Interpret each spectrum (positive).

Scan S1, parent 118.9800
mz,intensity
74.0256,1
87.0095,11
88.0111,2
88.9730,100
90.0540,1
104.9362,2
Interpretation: Reads as inorganic or metal-containing ion. A better scan would help confirm this. Observed at 10.7 min.

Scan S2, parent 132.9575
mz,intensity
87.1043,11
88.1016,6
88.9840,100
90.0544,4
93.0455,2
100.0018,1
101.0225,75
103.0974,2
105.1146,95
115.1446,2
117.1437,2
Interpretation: Reads as inorganic or metal-containing ion. A better scan would help confirm this. Observed at 10.7 min.

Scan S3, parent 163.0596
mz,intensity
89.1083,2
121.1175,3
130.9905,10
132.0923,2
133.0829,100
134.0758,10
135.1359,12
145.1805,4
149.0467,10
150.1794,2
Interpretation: Tentative composition C6H11O5+. A better scan would help confirm this. Some main peaks are unassigned, so the spectrum may be mixed. Observed at 10.7 min.

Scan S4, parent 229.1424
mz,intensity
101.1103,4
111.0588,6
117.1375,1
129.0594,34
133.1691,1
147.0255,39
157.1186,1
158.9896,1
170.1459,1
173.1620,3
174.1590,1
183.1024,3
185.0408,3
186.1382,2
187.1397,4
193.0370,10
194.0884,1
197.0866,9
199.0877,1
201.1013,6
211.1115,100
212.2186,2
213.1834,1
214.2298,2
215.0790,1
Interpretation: Tentative composition C12H21O4+. A better scan would help confirm this. Some main peaks are unassigned, so the spectrum may be mixed. Observed at 10.7 min.

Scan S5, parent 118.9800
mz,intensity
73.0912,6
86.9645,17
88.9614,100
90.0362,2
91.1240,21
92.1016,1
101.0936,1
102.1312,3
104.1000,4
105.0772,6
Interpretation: Reads as inorganic or metal-containing ion. A better scan would help confirm this. Observed at 10.8 min.

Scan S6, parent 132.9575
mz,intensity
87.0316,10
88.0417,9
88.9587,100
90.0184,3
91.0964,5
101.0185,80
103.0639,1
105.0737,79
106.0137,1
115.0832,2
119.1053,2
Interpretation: Reads as inorganic or metal-containing ion. A better scan would help confirm this. Observed at 10.8 min.

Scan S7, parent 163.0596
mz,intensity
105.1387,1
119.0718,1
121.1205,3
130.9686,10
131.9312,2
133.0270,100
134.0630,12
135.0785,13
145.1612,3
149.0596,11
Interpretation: Tentative composition C6H11O5+. A better scan would help confirm this. Some main peaks are unassigned, so the spectrum may be mixed. Observed at 10.8 min.

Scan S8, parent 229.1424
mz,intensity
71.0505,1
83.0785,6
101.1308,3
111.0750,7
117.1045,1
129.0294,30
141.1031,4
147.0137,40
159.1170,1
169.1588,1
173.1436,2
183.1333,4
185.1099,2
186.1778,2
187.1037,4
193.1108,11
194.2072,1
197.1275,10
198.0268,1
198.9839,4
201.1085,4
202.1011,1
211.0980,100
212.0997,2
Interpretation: Tentative composition C12H21O4+. A better scan would help confirm this. Some main peaks are unassigned, so the spectrum may be mixed. Observed at 10.8 min.

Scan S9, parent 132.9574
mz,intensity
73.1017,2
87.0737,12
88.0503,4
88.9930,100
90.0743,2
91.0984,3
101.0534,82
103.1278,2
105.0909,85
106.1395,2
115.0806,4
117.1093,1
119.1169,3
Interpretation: Reads as inorganic or metal-containing ion. A better scan would help confirm this. Observed at 10.8 min.

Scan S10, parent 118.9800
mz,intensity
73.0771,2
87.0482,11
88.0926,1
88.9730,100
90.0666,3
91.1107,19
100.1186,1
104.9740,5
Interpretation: Reads as inorganic or metal-containing ion. A better scan would help confirm this. Observed at 10.8 min.

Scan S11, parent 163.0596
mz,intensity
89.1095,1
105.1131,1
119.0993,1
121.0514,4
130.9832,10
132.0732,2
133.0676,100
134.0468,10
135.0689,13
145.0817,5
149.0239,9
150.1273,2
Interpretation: Tentative composition C6H11O5+. A better scan would help confirm this. Some main peaks are unassigned, so the spectrum may be mixed. Observed at 10.8 min.

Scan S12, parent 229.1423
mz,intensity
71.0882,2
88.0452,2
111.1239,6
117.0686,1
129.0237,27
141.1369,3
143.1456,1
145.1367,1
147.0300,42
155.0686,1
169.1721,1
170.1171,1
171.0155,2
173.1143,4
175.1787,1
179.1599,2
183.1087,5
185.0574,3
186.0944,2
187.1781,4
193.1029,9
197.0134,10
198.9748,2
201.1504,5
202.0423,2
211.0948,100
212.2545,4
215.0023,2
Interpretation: Tentative composition C12H21O4+. A better scan would help confirm this. Some main peaks are unassigned, so the spectrum may be mixed. Observed at 10.8 min.

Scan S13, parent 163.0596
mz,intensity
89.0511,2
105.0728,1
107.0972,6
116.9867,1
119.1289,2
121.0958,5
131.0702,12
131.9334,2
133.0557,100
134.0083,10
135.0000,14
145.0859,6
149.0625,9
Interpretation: Tentative composition C6H11O5+. A better scan would help confirm this. Some main peaks are unassigned, so the spectrum may be mixed. Observed at 10.8 min.

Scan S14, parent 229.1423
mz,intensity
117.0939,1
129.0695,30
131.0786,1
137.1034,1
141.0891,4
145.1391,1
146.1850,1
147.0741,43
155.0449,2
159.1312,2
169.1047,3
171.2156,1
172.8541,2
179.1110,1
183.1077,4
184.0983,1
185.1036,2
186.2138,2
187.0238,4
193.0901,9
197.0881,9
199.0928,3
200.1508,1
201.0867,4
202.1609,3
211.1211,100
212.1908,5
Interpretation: Tentative composition C12H21O4+. A better scan would help confirm this. Some main peaks are unassigned, so the spectrum may be mixed. Observed at 10.8 min.

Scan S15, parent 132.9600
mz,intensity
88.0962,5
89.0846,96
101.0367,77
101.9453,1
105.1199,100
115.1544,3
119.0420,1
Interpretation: Reads as inorganic or metal-containing ion. A better scan would help confirm this. Observed at 10.8 min.

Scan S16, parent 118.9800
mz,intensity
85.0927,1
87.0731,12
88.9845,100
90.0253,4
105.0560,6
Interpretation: Reads as inorganic or metal-containing ion. A better scan would help confirm this. Observed at 10.8 min.

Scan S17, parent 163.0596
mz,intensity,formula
107.0461,5,
119.1366,2,
121.0486,4,
130.9896,14,
132.0134,2,
133.0497,100,C5H9O4+
134.0303,12,
135.0425,13,
145.1066,5,
149.0177,12,
150.0885,2,
Interpretation: Tentative composition C6H11O5+. Observed at 10.8 min.

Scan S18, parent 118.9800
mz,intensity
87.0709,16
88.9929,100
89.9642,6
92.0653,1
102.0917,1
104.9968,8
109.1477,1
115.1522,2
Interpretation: Reads as inorganic or metal-containing ion. A better scan would help confirm this. Observed at 10.8 min.

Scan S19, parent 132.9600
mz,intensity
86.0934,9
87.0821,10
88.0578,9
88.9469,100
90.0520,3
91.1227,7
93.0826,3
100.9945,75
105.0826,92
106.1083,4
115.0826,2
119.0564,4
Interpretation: Reads as inorganic or metal-containing ion. A better scan would help confirm this. Observed at 10.8 min.

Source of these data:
Organism: Homo sapiens
Instrument: LTQ Orbitrap Velos (Thermo Scientific)
Material: maternal plasma
Data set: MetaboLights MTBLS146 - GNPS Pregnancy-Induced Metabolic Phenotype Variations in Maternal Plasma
Tags: Homo sapiens
